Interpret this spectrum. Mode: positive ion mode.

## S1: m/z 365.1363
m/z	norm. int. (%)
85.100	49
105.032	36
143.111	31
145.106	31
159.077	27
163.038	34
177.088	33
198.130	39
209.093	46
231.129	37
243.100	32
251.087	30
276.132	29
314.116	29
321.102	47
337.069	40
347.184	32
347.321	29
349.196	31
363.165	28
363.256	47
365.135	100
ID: Tentative composition C20H22NaO5+. tR 3.6 min.

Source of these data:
Sample origin: Homo sapiens
MS platform: maXis
Run details: material: skin swab, Armpit; method: C18 positive ESI, maXis Q-TOF; clinical group: healthy; treatment: personal products resumed; time: week 8
Project: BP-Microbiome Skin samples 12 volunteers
